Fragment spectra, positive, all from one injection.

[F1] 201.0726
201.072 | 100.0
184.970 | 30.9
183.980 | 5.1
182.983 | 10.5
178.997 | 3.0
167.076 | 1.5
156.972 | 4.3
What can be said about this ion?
Likely inorganic or metal-containing ion. A better scan would help confirm this. (p = 0.77). RT = 1.1 min

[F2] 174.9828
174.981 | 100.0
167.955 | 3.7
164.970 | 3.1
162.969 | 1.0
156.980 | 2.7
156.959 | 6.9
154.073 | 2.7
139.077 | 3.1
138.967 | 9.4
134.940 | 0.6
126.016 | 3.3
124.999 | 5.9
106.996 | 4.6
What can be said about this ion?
Likely inorganic or metal-containing ion. A better scan would help confirm this. (p = 0.74). RT = 1.2 min

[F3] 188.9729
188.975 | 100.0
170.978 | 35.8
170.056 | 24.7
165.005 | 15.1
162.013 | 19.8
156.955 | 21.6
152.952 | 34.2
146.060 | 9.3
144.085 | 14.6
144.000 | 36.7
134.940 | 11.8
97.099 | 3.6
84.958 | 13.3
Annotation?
Likely inorganic or metal-containing ion. A better scan would help confirm this. (p = 0.75). RT = 1.2 min

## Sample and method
Organism: Homo sapiens
Acquired on: maXis
Study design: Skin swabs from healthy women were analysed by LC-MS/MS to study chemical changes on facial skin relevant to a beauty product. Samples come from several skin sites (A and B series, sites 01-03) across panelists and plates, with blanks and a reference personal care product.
Method: C18 reverse phase, ESI positive, maXis
Material: facial skin swab
Clinical group: healthy
Extract: ethanol-water 1:1
Data set: Shiseido skin samples
Keywords: skin, beauty products
